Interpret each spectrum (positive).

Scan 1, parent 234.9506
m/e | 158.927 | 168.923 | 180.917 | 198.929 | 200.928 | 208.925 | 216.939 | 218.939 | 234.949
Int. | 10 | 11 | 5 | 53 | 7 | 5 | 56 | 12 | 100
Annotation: Reads as inorganic or metal-containing ion. Estimated probability 0.80. Retention time: 1.2 min.

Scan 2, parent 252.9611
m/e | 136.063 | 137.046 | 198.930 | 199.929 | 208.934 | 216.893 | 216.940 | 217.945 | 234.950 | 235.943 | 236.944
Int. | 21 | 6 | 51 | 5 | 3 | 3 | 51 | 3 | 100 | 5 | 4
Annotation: Reads as inorganic or metal-containing ion. Estimated probability 0.80. Retention time: 1.4 min.

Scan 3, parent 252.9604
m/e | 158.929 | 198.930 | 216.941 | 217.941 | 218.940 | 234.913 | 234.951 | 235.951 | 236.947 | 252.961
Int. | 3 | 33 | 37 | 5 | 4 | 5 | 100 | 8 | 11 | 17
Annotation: Reads as inorganic or metal-containing ion. Estimated probability 0.80. Retention time: 1.6 min.

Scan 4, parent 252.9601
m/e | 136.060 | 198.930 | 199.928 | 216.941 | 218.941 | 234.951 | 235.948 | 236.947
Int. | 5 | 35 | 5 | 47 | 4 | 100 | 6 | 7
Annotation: Reads as inorganic or metal-containing ion. Estimated probability 0.80. Retention time: 1.6 min.

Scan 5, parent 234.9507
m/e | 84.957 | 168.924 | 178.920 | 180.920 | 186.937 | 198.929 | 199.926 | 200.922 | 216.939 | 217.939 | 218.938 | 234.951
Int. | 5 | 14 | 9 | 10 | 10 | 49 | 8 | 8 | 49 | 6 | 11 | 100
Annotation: Reads as inorganic or metal-containing ion. Estimated probability 0.80. Retention time: 1.7 min.

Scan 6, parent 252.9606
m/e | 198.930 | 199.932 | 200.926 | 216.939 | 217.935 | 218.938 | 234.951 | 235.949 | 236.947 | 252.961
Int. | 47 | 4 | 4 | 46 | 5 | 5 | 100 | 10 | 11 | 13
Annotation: Reads as inorganic or metal-containing ion. Estimated probability 0.80. Retention time: 2.2 min.

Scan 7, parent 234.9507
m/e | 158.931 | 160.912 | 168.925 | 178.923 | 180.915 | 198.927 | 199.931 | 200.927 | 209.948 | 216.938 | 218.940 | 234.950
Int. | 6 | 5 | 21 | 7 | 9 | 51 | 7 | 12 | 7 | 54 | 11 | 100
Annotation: Reads as inorganic or metal-containing ion. Estimated probability 0.80. Retention time: 2.2 min.

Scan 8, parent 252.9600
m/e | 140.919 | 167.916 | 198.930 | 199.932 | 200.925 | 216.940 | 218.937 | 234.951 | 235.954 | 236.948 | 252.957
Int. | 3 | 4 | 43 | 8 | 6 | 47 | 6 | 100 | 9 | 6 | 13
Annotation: Reads as inorganic or metal-containing ion. Estimated probability 0.80. Retention time: 2.8 min.

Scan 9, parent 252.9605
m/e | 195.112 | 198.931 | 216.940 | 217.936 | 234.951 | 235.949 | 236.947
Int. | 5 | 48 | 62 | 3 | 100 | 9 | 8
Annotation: Reads as inorganic or metal-containing ion. Estimated probability 0.80. Retention time: 2.8 min.

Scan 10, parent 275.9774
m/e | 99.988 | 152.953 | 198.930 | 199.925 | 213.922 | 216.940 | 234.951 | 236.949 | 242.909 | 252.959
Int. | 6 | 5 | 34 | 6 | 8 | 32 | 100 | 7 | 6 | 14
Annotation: Reads as inorganic or metal-containing ion. Estimated probability 0.80. Retention time: 3.0 min.

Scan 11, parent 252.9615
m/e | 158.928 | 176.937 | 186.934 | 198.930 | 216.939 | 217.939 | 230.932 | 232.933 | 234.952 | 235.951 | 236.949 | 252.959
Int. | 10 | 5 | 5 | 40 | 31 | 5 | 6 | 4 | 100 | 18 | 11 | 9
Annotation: Reads as inorganic or metal-containing ion. Estimated probability 0.80. Retention time: 3.0 min.

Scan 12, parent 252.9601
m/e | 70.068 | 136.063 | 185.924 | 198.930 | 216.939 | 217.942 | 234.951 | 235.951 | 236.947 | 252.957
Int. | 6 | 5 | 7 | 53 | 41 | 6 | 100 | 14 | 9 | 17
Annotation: Reads as inorganic or metal-containing ion. Estimated probability 0.80. Retention time: 3.1 min.

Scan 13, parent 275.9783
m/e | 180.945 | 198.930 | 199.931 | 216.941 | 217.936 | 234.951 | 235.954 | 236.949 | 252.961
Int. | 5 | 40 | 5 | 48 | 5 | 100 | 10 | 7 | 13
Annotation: Reads as inorganic or metal-containing ion. Estimated probability 0.80. Retention time: 3.1 min.

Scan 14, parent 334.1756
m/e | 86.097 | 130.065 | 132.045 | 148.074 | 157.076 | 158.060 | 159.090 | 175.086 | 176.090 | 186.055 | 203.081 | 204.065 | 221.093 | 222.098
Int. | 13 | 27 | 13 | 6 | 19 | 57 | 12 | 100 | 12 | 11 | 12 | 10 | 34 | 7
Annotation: Ion C17H24N3O4+, likely [M+H]+ of C17H23N3O4; structure open. Likely class: Carboxylic acids and derivatives. Estimated probability 0.81. Retention time: 3.2 min.
Fragment ions: 86.097 C5H12N+; 130.065 C9H8N+; 132.045 C8H6NO+; 157.076 C10H9N2+; 158.060 C10H8NO+; 175.086 C10H11N2O+; 186.055 C11H8NO2+; 203.081 C11H11N2O2+; 204.065 C11H10NO3+; 221.093 C11H13N2O3+
Ranked candidates for C17H23N3O4 [M+H]+: CC(C)CC(NC(=O)C(N)CC1C(=O)Nc2ccccc21)C(=O)O 0.11; CC(C)CC(N)C(=O)NC(CC1C(=O)Nc2ccccc21)C(=O)O (in silico) 0.04; other 0.85

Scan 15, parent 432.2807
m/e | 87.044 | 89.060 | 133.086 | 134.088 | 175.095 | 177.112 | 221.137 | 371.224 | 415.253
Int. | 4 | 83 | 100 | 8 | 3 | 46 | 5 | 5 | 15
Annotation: [M+NH4]+ of C18H38O10, probably Nonaethylene glycol, OCCOCCOCCOCCOCCOCCOCCOCCOCCO. Likely class: Organooxygen compounds. Estimated probability 0.88. Retention time: 3.7 min.
Fragment ions: 89.060 C4H9O2+; 133.086 C6H13O3+; 221.137 C10H21O5+; 415.253 C18H39O10+ loss of NH3
Ranked candidates for C18H38O10 [M+NH4]+: Nonaethylene glycol, OCCOCCOCCOCCOCCOCCOCCOCCOCCO 0.88; other 0.12

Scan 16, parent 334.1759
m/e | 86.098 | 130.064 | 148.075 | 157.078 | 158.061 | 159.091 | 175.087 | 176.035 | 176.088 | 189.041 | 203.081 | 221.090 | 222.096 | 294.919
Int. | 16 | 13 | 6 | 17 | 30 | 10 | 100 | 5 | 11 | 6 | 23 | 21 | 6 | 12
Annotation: Ion C17H24N3O4+, likely [M+H]+ of C17H23N3O4; structure open. Likely class: Carboxylic acids and derivatives. Estimated probability 0.79. Retention time: 3.7 min.
Fragment ions: 130.064 C9H8N+; 148.075 C9H10NO+; 158.061 C10H8NO+; 159.091 C10H11N2+; 175.087 C10H11N2O+; 176.035 C9H6NO3+; 203.081 C11H11N2O2+
Ranked candidates for C17H23N3O4 [M+H]+: CC(C)CC(NC(=O)C(N)CC1C(=O)Nc2ccccc21)C(=O)O 0.11; CC(C)CC(N)C(=O)NC(CC1C(=O)Nc2ccccc21)C(=O)O (in silico) 0.04; other 0.85

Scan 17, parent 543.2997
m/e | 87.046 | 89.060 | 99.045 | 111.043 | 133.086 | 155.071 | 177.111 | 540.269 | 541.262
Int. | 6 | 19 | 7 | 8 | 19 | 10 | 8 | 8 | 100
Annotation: Ion formula probably C24H47O13+. Some main peaks are unassigned, so the spectrum may be mixed. Retention time: 3.9 min.

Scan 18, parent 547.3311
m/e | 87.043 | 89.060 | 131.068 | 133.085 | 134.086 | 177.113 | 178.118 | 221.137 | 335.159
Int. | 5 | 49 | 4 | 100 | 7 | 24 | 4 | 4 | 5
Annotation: [M+H]+ of C24H50O13, probably dodecaethylene glycol, OCCOCCOCCOCCOCCOCCOCCOCCOCCOCCOCCOCCO. Likely class: Organooxygen compounds. Estimated probability 0.82. Retention time: 4.0 min.
Fragment ions: 87.043 C4H7O2+; 89.060 C4H9O2+; 133.085 C6H13O3+; 221.137 C10H21O5+
Ranked candidates for C24H50O13 [M+H]+: dodecaethylene glycol, OCCOCCOCCOCCOCCOCCOCCOCCOCCOCCOCCOCCO 0.82; other 0.18

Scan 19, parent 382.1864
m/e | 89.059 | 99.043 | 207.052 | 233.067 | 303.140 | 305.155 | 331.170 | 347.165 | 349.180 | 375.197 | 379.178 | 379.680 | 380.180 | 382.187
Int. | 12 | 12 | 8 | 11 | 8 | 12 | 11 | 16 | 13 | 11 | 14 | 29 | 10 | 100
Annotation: Low-mass fragments fit 89.059 C4H9O2+. Commonly read as 89.059 (polyethylene glycol unit), though other structures fit. Retention time: 4.1 min.

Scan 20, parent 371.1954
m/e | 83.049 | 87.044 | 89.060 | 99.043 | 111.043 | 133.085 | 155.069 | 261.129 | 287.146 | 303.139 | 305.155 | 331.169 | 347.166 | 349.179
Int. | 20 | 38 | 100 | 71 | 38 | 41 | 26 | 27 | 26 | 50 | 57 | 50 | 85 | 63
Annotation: Low-mass fragments fit 89.060 C4H9O2+, 87.044 C4H7O2+. Commonly read as 89.060 (polyethylene glycol unit), though other structures fit. Retention time: 4.1 min.

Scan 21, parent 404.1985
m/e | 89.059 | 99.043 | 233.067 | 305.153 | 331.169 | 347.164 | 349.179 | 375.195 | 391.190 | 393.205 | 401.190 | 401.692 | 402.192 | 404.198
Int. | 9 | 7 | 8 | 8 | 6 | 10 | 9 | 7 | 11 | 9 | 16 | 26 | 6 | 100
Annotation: Low-mass fragments fit 89.059 C4H9O2+. Commonly read as 89.059 (polyethylene glycol unit), though other structures fit. Retention time: 4.2 min.

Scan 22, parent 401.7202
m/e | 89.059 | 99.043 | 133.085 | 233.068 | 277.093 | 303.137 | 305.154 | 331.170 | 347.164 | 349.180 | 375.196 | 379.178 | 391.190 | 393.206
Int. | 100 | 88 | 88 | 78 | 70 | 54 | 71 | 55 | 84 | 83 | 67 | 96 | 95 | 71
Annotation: Low-mass fragments fit 89.059 C4H9O2+. Commonly read as 89.059 (polyethylene glycol unit), though other structures fit. Retention time: 4.2 min.

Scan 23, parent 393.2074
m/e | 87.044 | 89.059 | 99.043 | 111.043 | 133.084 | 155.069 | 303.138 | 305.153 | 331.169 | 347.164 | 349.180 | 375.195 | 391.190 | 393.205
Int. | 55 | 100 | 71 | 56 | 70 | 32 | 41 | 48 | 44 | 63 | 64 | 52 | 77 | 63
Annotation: Precursor loses H2O to 375.195, C2H6O to 347.164. Low-mass fragments fit 89.059 C4H9O2+, 87.044 C4H7O2+. Commonly read as 89.059 (polyethylene glycol unit), though other structures fit. Retention time: 4.2 min.

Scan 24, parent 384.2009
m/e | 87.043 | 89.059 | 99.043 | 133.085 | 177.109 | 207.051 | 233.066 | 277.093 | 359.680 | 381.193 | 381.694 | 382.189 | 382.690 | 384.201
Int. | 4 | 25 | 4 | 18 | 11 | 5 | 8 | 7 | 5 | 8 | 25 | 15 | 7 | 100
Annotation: Low-mass fragments fit 89.059 C4H9O2+. Commonly read as 89.059 (polyethylene glycol unit), though other structures fit. Retention time: 4.2 min.

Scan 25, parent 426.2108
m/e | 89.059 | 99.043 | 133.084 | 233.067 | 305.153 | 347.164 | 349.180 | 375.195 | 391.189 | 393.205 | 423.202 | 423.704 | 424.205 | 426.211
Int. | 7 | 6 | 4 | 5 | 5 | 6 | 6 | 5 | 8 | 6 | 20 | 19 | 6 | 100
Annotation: Low-mass fragments fit 89.059 C4H9O2+. Commonly read as 89.059 (polyethylene glycol unit), though other structures fit. Retention time: 4.2 min.

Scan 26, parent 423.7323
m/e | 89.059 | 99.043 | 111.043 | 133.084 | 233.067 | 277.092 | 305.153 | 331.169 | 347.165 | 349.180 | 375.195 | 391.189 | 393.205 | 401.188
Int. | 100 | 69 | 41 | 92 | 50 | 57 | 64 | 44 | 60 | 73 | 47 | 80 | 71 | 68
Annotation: Low-mass fragments fit 89.059 C4H9O2+. Commonly read as 89.059 (polyethylene glycol unit), though other structures fit. Retention time: 4.2 min.

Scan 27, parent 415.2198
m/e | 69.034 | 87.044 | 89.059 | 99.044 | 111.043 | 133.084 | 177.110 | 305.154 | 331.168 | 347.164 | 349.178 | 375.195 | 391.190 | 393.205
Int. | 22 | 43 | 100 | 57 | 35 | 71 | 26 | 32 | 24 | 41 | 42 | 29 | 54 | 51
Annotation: Low-mass fragments fit 89.059 C4H9O2+, 87.044 C4H7O2+. Commonly read as 89.059 (polyethylene glycol unit), though other structures fit. Retention time: 4.2 min.

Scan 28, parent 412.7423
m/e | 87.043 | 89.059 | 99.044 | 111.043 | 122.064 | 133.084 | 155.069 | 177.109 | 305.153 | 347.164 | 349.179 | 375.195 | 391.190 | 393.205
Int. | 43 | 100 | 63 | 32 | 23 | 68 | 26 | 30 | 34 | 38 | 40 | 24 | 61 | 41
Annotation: Low-mass fragments fit 89.059 C4H9O2+, 87.043 C4H7O2+. Commonly read as 89.059 (polyethylene glycol unit), though other structures fit. Retention time: 4.2 min.

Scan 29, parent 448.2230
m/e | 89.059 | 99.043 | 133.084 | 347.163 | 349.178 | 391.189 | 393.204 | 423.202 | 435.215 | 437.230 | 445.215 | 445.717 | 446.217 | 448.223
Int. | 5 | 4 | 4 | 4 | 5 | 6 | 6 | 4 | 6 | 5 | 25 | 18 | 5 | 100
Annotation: Ion formula probably C24H31N3NaO4+. Another ion of the same compound would help confirm this. Retention time: 4.3 min.

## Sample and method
Organism: Mus musculus
Acquired on: maXis
Preparation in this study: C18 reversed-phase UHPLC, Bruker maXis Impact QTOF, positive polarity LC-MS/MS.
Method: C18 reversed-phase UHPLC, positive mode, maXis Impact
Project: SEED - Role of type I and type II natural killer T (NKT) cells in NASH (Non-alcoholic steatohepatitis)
